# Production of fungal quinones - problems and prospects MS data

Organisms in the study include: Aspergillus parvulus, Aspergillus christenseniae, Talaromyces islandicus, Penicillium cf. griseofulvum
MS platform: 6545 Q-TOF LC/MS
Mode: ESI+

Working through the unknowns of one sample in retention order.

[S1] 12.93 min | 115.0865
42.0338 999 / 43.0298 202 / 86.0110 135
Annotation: Ion formula probably C5H11N2O+.
Fragment ions: m/z 42.0338 C2H4N+
Structure candidates for C5H12N2O2 [M+H-H2O]+, most likely first: Ornithine, NCCCC(N)C(=O)O, p=0.10 | not listed, p=0.90

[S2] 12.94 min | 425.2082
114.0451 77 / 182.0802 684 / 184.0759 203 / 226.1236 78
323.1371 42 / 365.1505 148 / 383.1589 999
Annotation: Mass differences fit C3H6 to 383.1589. Formula candidates: C24H29N2O5+ 0.21. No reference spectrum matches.

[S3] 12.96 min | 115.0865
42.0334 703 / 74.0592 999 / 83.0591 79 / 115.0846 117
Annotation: Ion formula probably C5H11N2O+. A better scan would help confirm this.
Fragment ions: m/z 83.0591 C4H7N2+ | m/z 74.0592 C3H8NO+ | m/z 42.0334 C2H4N+

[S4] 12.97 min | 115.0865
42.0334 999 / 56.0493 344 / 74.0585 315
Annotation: Ion formula probably C5H11N2O+. A better scan would help confirm this.
Fragment ions: m/z 56.0493 C3H6N+ | m/z 42.0334 C2H4N+

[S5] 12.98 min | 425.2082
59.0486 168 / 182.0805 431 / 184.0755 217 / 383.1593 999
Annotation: Mass differences fit C3H6 to 383.1593. Fragments with one fitting formula: 59.0486 C3H7O+. Formula candidates: C24H29N2O5+ 0.25. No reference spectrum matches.

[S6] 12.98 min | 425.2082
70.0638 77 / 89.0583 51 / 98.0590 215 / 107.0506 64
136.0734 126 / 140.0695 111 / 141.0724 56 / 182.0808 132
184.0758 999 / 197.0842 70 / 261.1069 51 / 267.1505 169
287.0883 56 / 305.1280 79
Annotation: Fragments with one fitting formula: 89.0583 C4H9O2+, 70.0638 C4H8N+. Formula: undetermined. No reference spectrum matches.

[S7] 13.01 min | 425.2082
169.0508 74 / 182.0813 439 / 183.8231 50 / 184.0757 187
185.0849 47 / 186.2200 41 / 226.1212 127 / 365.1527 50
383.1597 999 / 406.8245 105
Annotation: Mass differences fit C3H6 to 383.1597. Formula candidates: C24H29N2O5+ 0.18. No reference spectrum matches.

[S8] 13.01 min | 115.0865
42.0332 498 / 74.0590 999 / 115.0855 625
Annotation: Ion formula probably C5H11N2O+. A better scan would help confirm this.
Fragment ions: m/z 115.0855 C5H11N2O+ (precursor) | m/z 74.0590 C3H8NO+ | m/z 42.0332 C2H4N+

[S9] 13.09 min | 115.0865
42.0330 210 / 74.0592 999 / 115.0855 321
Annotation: Ion formula probably C5H11N2O+. A better scan would help confirm this.
Fragment ions: m/z 115.0855 C5H11N2O+ (precursor) | m/z 74.0592 C3H8NO+ | m/z 42.0330 C2H4N+

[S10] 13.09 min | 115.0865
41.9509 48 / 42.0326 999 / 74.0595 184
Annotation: C5H11N2O+; most likely C5H10N2O as [M+H]+. No structure assigned. A better scan would help confirm this.
Fragment ions: m/z 74.0595 C3H8NO+ | m/z 42.0326 C2H4N+

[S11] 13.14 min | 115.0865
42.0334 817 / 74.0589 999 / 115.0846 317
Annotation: Ion formula probably C5H11N2O+. A better scan would help confirm this.
Fragment ions: m/z 74.0589 C3H8NO+ | m/z 42.0334 C2H4N+

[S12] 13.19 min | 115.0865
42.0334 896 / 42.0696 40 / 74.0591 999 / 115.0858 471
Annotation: Ion formula probably C5H11N2O+. A better scan would help confirm this.
Fragment ions: m/z 115.0858 C5H11N2O+ (precursor) | m/z 74.0591 C3H8NO+ | m/z 42.0334 C2H4N+

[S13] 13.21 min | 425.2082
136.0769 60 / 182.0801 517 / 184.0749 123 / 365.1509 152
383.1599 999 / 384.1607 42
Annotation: Ion formula probably C24H29N2O5+. A better scan would help confirm this.
Fragment ions: m/z 383.1599 C21H23N2O5+ | m/z 365.1509 C21H21N2O4+ | m/z 184.0749 C12H10NO+ | m/z 182.0801 C9H12NO3+

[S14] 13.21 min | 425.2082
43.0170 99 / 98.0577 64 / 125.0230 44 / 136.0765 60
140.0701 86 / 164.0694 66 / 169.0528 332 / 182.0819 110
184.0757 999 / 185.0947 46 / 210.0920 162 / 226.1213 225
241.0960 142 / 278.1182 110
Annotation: Fragments with one fitting formula: 136.0765 C8H10NO+, 43.0170 C2H3O+. Formula candidates: C24H29N2O5+ 0.14. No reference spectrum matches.

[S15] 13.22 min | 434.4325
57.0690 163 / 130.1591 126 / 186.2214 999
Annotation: Fragments with one fitting formula: 130.1591 C8H20N+, 57.0690 C4H9+. Formula: undetermined. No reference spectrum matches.
